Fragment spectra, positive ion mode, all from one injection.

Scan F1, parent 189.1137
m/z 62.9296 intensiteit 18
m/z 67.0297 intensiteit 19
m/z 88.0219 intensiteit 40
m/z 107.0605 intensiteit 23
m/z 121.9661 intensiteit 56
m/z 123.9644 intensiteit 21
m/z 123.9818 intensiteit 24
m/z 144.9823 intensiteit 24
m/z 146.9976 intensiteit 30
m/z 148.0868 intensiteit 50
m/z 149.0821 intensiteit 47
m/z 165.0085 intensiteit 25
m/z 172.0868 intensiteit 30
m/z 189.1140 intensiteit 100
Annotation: Ion formula probably C10H13N4+. A better scan would help confirm this. Retention time: 5.1 min.

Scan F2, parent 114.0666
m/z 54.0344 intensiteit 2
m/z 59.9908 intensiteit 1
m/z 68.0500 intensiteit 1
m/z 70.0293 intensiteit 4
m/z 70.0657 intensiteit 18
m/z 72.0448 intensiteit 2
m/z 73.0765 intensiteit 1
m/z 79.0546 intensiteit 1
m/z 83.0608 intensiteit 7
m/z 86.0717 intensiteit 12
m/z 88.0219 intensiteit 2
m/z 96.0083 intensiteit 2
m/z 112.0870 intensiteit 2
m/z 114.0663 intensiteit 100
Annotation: The ion is C4H8N3O+. Retention time: 5.1 min.

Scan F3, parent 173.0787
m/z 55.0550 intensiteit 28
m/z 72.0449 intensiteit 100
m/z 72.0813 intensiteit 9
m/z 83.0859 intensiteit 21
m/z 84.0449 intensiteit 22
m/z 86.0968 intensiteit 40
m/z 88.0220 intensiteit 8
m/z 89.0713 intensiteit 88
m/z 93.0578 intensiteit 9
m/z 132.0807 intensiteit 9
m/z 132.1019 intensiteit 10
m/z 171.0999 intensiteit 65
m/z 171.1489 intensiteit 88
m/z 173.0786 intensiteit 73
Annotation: Formula: undetermined. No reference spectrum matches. Retention time: 5.1 min.

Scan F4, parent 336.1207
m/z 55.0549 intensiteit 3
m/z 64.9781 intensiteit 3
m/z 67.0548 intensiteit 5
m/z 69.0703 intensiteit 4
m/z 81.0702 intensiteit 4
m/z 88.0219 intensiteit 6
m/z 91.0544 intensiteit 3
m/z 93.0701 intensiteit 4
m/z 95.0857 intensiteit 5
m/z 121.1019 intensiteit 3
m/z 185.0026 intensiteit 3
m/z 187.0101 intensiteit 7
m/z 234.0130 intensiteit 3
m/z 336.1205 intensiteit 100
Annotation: Ion formula probably C18H19NNaO4+. This ion alone may not settle the call. Retention time: 5.1 min.
Peak formulas, by exact mass: 55.0549 C4H7+; 67.0548 C5H7+; 69.0703 C5H9+; 81.0702 C6H9+; 91.0544 C7H7+; 93.0701 C7H9+; 95.0857 C7H11+; 121.1019 C9H13+; 336.1205 C18H19NNaO4+ precursor

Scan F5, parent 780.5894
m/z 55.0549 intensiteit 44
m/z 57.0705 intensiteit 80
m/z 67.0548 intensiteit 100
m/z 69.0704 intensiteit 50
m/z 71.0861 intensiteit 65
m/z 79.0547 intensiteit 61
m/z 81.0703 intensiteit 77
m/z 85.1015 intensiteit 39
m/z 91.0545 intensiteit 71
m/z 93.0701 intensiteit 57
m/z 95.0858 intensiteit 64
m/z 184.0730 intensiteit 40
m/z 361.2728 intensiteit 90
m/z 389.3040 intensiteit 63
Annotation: Ion formula probably C45H83NO7P+. A better scan would help confirm this. Retention time: 5.1 min.
Peak formulas, by exact mass: 55.0549 C4H7+; 57.0705 C4H9+; 67.0548 C5H7+; 69.0704 C5H9+; 71.0861 C5H11+; 79.0547 C6H7+; 81.0703 C6H9+; 85.1015 C6H13+; 91.0545 C7H7+; 93.0701 C7H9+; 95.0858 C7H11+; 184.0730 C5H15NO4P+

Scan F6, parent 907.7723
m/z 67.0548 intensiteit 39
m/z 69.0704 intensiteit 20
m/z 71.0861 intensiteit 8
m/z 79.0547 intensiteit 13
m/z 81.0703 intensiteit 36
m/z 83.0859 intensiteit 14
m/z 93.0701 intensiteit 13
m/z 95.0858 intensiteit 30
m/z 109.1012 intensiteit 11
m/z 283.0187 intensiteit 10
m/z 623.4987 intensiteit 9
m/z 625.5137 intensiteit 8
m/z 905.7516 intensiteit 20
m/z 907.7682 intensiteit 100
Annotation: Low-mass fragments fit 109.1012 C8H13+, 95.0858 C7H11+, 93.0701 C7H9+, 83.0859 C6H11+, 81.0703 C6H9+, 79.0547 C6H7+, 71.0861 C5H11+, 69.0704 C5H9+, 67.0548 C5H7+. Formula: undetermined. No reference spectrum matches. Retention time: 5.2 min.

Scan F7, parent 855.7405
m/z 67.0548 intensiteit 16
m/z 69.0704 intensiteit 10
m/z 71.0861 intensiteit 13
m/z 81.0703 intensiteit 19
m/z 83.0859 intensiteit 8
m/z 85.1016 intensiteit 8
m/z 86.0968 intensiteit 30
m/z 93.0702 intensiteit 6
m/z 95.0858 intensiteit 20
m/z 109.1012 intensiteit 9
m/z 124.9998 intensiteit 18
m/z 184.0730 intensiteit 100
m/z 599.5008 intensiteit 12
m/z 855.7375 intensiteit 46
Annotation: Low-mass fragments fit 109.1012 C8H13+, 95.0858 C7H11+, 93.0702 C7H9+, 86.0968 C5H12N+, 85.1016 C6H13+, 83.0859 C6H11+, 81.0703 C6H9+, 71.0861 C5H11+, 69.0704 C5H9+, 67.0548 C5H7+. Formula: undetermined. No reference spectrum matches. Retention time: 5.2 min.

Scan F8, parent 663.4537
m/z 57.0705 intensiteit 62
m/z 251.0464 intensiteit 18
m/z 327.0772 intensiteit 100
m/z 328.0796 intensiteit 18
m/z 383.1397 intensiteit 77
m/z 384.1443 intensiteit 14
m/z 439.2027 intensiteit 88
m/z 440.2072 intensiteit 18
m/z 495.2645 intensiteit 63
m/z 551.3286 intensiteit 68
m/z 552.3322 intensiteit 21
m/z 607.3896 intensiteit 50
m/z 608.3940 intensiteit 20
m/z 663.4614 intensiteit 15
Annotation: Formula: undetermined. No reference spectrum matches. Retention time: 5.2 min.

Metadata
Instrument: Q Exactive Plus
Run type: blank
Method: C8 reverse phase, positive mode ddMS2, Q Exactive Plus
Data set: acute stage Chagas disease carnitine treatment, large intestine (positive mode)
